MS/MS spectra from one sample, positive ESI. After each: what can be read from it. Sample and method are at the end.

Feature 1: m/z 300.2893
57.0726 (1), 62.0624 (9), 71.0874 (1), 88.1134 (3), 89.0596 (1), 95.0862 (2, C7H11+), 100.1136 (1), 130.9373 (2), 133.0856 (2), 180.9782 (1), 187.0009 (1), 244.0723 (1), 252.2692 (1, C17H34N+ (CH4O2 lost)), 265.1784 (1), 265.2200 (1), 265.2512 (1, C18H33O+ (H2O + NH3 lost)), 282.2791 (16, C18H36NO+ (H2O lost)), 283.1769 (13), 283.2621 (18, C18H35O2+ (NH3 lost)), 300.2907 (100, C18H38NO2+ precursor)
Annotation: [M+H]+ of C18H37NO2; a weak lead is Palmitoylethanolamide, CCCCCCCCCCCCCCCC(=O)NCCO or something close to it. Confidence 0.55. RT 137 s.
Candidates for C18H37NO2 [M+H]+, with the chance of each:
  Palmitoylethanolamide, CCCCCCCCCCCCCCCC(=O)NCCO, p=55%
  other, p=45%

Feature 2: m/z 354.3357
67.0555 (4), 69.0726 (4), 81.0715 (5), 83.0875 (5), 88.1133 (10, C5H14N+), 95.0859 (4, C7H11+), 97.1016 (4, C7H13+), 103.0796 (3), 105.0727 (4), 109.1037 (3), 119.0871 (4), 123.1177 (5, C9H15+), 131.0865 (4, C10H11+), 135.1173 (5, C10H15+), 143.0844 (3), 147.1151 (3), 157.1008 (5), 175.1354 (5), 175.1471 (5), 205.0990 (6), 207.1172 (5), 211.1352 (5), 211.1648 (4), 212.2054 (6), 228.1989 (9), 235.1491 (16), 252.1724 (5), 291.2946 (4), 295.1952 (4), 301.2924 (7), 319.3014 (29, C22H39O+ (H2O + NH3 lost)), 336.2985 (5), 336.3269 (41, C22H42NO+ (H2O lost)), 337.2157 (29), 337.3104 (30, C22H41O2+ (NH3 lost)), 354.3379 (100, C22H44NO2+ precursor)
Annotation: Tentative composition C22H44NO2+. Confidence 0.67. RT 155 s.

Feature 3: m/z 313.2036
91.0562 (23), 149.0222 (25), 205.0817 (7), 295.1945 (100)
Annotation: Mass differences fit H2O to 295.1945. Formula candidates: C16H30N2O2P+ (39% of fragment height). The first would be C16H29N2O2P as [M+H]+. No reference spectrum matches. RT 132 s.

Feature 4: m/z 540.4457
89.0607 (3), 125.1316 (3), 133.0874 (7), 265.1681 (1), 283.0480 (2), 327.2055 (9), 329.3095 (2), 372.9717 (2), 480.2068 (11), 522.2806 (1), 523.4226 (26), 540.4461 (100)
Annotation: Mass differences fit NH3 to 523.4226. By mass alone: 125.1316 C9H17+, 89.0607 C4H9O2+. No formula scored well. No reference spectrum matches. RT 153 s.

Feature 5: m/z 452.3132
239.1555 (1), 280.2999 (19, C19H38N+), 293.1706 (1), 298.3127 (10, C19H40NO+), 378.2800 (2, C19H41NO4P+ (C3H6O2 lost)), 409.2625 (1), 434.3033 (9, C22H45NO5P+ (H2O lost)), 435.3652 (1), 452.3131 (100, C22H47NO6P+ precursor)
Annotation: Tentatively the lipid LPE O-17:1 (C22H46NO6P, [M+H]+). Confidence 0.62. RT 145 s.

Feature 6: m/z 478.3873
88.1131 (59, C5H14N+), 418.1869 (4), 434.2593 (12), 449.2842 (3), 478.3897 (100, C29H52NO4+ precursor)
Annotation: Composition C29H52NO4+; not identified further. This scan alone may not settle the call. Confidence 0.95. RT 141 s.

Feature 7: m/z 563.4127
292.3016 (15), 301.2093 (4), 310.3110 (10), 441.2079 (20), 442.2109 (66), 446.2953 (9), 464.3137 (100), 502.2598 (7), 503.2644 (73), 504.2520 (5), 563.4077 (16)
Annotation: Tentatively the lipid SM 24:1;O2 (C29H59N2O6P, [M+H]+). RT 130 s.

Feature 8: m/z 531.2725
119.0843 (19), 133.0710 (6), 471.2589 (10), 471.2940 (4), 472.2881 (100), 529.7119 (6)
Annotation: Tentative composition C33H39O6+. This ion alone may not settle the call. RT 128 s.

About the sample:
Species: Mus musculus
Genotype: db/db
Enos background: +/+
Health: diabetic
Material: sciatic nerve
Title: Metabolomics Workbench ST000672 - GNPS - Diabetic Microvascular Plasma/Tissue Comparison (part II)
